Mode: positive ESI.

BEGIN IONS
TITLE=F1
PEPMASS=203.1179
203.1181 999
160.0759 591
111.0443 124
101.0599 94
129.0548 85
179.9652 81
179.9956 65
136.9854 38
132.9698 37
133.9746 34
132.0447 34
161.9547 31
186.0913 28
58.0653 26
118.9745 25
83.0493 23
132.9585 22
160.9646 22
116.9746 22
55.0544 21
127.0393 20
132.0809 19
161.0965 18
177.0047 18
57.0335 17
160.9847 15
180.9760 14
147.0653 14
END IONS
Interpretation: C12H15N2O+; most likely C12H14N2O as [M+H]+. No structure assigned. Energy setting: 20.
Annotated peaks: 58.0653: C3H8N+ | 132.0447: C8H6NO+ (C4H9N lost) | 160.0759: C10H10NO+ (C2H5N lost) | 186.0913: C12H12NO+ (NH3 lost) | 203.1181: precursor

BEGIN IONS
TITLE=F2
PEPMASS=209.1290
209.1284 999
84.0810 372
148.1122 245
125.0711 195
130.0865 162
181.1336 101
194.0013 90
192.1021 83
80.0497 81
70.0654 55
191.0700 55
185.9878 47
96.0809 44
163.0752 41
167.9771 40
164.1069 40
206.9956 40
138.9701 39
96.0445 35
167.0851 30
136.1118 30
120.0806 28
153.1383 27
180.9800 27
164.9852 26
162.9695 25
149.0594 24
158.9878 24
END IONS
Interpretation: Ion formula probably C11H17N2O2+. Likely class: Carboxylic acids and derivatives. Energy setting: 20.
Annotated peaks: 70.0654: C4H8N+ | 80.0497: C5H6N+ | 84.0810: C5H10N+ | 96.0445: C5H6NO+ | 96.0809: C6H10N+ | 120.0806: C8H10N+ (C3H7NO2 lost) | 125.0711: C6H9N2O+ (C5H8O lost) | 130.0865: C6H12NO2+ (C5H5N lost) | 136.1118: C9H14N+ (C2H3NO2 lost) | 148.1122: C10H14N+ (CH3NO2 lost) | 149.0594: C9H9O2+ (C2H8N2 lost) | 153.1383: C9H17N2+ (C2O2 lost) | 163.0752: C10H11O2+ (CH6N2 lost) | 164.1069: C10H14NO+ (CH3NO lost) | 181.1336: C10H17N2O+ (CO lost) | 192.1021: C11H14NO2+ (NH3 lost) | 209.1284: precursor

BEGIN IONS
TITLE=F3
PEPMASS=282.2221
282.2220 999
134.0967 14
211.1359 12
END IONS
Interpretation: The ion is C20H28N+. Energy setting: 25.
Annotated peaks: 134.0967: C9H12N+ | 211.1359: C15H17N+• | 282.2220: precursor

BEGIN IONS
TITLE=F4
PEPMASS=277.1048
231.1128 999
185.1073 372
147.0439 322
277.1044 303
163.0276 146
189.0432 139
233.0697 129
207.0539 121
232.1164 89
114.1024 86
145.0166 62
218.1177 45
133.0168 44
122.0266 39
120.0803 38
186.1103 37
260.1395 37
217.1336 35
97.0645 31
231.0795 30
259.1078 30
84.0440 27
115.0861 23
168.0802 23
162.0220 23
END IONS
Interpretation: The ion is C10H22KO6+. Another ion of the same compound would help confirm this. Some main peaks are unassigned, so the spectrum may be mixed. Energy setting: 30.

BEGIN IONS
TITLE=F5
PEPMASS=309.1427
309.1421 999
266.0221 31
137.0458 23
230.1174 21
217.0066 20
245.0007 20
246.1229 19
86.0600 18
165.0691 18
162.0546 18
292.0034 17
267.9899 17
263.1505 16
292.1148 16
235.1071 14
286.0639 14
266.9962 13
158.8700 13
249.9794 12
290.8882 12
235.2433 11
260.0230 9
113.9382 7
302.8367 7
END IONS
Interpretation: The ion is C13H22N2NaO5+. A better scan would help confirm this. Energy setting: 10.

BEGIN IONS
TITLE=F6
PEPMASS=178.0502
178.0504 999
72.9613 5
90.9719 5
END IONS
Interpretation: Ion formula probably C9H8NO3+. Possibly formed in the source. Energy setting: 15.

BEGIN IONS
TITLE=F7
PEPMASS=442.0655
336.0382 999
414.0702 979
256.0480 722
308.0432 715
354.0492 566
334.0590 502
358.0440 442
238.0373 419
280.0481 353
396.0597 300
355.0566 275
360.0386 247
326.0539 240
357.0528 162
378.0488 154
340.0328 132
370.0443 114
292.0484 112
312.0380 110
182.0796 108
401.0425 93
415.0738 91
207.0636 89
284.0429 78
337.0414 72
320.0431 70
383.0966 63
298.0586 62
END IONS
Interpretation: Reads as metal adduct ion. Energy setting: 20.

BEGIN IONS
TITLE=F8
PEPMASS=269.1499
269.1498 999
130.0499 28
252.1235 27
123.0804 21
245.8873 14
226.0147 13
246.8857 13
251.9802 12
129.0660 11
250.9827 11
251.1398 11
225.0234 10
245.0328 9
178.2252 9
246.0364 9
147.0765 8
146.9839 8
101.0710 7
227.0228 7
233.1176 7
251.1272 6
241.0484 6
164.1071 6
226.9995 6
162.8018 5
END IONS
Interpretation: Ion formula probably C13H21N2O4+. Energy setting: 10.

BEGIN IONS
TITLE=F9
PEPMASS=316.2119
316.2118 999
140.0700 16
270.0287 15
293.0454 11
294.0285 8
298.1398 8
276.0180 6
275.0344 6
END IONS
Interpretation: Ion formula probably C16H30NO5+. Energy setting: 10.

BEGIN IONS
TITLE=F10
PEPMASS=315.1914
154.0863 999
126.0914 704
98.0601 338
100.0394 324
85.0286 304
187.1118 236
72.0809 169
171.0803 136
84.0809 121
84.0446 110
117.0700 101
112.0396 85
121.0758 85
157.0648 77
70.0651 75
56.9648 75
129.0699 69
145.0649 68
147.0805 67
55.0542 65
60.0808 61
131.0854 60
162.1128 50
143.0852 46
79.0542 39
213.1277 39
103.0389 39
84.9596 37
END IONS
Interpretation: The ion is C15H27N2O5+. A better scan would help confirm this. Energy setting: 60.
Annotated peaks: 55.0542: C4H7+ | 60.0808: C3H10N+ | 70.0651: C4H8N+ | 72.0809: C4H10N+ | 84.0446: C4H6NO+ | 84.0809: C5H10N+ | 85.0286: C4H5O2+ | 98.0601: C5H8NO+ | 100.0394: C4H6NO2+ | 112.0396: C5H6NO2+ | 117.0700: C9H9+ | 121.0758: C7H9N2+ | 126.0914: C7H12NO+ | 129.0699: C10H9+ | 131.0854: C10H11+ | 143.0852: C11H11+ | 145.0649: C10H9O+ | 147.0805: C10H11O+ | 154.0863: C8H12NO2+ | 157.0648: C11H9O+ | 162.1128: C7H16NO3+ | 171.0803: C12H11O+ | 187.1118: C13H15O+

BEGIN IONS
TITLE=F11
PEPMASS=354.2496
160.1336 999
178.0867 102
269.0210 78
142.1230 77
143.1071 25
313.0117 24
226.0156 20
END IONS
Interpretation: Candidate ion formulas, none certain: C16H36NO7+ (score 0.55, explains 67%). Under C16H36NO7+: assigned ions: 178.0867 C10H12NO2+, 160.1336 C8H18NO2+. Energy setting: 20.

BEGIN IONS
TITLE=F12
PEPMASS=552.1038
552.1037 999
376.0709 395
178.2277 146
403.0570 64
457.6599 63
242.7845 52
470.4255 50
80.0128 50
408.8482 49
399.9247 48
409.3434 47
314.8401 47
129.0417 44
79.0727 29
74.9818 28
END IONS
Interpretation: Precursor loses C6H8O6 to 376.0709. Low-mass fragments fit 80.0128 C4H2NO+. Energy setting: 10.

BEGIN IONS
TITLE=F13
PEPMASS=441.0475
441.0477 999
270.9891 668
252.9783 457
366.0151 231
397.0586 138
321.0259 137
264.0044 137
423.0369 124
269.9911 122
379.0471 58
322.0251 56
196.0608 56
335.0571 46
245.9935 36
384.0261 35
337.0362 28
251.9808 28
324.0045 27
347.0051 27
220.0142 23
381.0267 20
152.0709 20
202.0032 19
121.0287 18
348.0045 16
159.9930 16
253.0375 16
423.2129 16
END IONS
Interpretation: Precursor loses H2O to 423.0369, CO2 to 397.0586, C2H5NO2 to 366.0151. Energy setting: 20.

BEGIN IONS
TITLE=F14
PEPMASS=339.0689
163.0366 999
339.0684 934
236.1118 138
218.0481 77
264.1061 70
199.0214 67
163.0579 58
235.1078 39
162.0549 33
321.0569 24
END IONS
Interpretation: C13H16NaO9+; most likely C13H16O9 as [M+Na]+. No structure assigned. Energy setting: 15.
Annotated peaks: 163.0366: C7H8NaO3+ | 199.0214: C6H8NaO6+ | 339.0684: precursor
Candidates for C13H16O9 [M+Na]+, with the chance of each: 0.11 COc1cccc(OC2OC(C(=O)O)C(O)C(O)C2O)c1O | 0.89 not listed

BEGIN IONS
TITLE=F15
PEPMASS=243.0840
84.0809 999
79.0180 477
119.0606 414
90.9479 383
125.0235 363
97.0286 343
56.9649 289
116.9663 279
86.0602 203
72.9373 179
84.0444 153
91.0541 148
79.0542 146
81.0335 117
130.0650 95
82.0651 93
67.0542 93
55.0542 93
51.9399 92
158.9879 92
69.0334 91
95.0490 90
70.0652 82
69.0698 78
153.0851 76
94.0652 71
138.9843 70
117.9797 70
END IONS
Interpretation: Low-mass fragments fit 119.0606 C7H7N2+, 94.0652 C6H8N+, 91.0541 C7H7+, 86.0602 C4H8NO+, 84.0809 C5H10N+, 84.0444 C4H6NO+, 82.0651 C5H8N+, 81.0335 C5H5O+, 79.0542 C6H7+, 79.0180 C5H3O+, 70.0652 C4H8N+, 69.0698 C5H9+, 69.0334 C4H5O+, 67.0542 C5H7+, 55.0542 C4H7+. Possible markers: 84.0809 (lysine or pipecolate immonium), 84.0444 (glutamate or glutamine fragment). Candidate ion formulas, none certain: C7H11N6O4+ (score 0.23, explains 68%). Energy setting: 60.

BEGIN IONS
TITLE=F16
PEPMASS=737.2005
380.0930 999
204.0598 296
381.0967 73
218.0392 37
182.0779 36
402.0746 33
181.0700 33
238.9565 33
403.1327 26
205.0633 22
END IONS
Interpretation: Ion formula probably C30H38N2NaO18+. Energy setting: 20.
Annotated peaks: 380.0930: C24H14NO4+

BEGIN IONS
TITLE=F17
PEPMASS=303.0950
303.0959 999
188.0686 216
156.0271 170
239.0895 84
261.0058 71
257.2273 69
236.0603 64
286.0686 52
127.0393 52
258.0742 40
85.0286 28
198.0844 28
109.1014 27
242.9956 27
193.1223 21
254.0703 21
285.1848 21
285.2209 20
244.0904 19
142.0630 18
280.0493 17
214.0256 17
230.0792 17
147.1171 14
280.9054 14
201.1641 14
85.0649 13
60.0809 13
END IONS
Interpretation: Precursor loses NH3 to 286.0686, CH3NO to 258.0742. Low-mass fragments fit 127.0393 C6H7O3+, 109.1014 C8H13+, 85.0649 C5H9O+, 85.0286 C4H5O2+, 60.0809 C3H10N+. Candidate ion formulas, none certain: C13H16N2NaO5+ (score 0.11, explains 54%). Energy setting: 20.

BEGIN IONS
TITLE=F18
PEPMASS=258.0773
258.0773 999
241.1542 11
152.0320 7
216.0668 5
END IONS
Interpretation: C9H17NNaO4S+; most likely C9H17NO4S as [M+Na]+. No structure assigned. Likely class: Carboxylic acids and derivatives. Energy setting: 10.
Annotated peaks: 152.0320: C5H7NNaO3+ | 216.0668: C7H15NNaO3S+ (C2H2O lost) | 258.0773: precursor
Candidates for C9H17NO4S [M+Na]+, with the chance of each: 0.09 CC(=O)NC(CSCC(C)CO)C(=O)O | 0.05 N-acetyl-S-(3-hydroxypropyl-1-methyl)-cysteine, CC(=O)NC(CSCCCCO)C(=O)O | 0.05 2-acetamido-3-(4-hydroxybutan-2-ylsulfanyl)propanoic acid, CC(=O)NC(CSC(C)CCO)C(=O)O | 0.81 not listed

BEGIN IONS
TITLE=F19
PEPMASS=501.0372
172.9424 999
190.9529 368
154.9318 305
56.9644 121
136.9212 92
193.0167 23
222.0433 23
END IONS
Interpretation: Reads as inorganic or metal-containing ion. Energy setting: 50.

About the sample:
Organism listed for the study: Homo sapiens
Title: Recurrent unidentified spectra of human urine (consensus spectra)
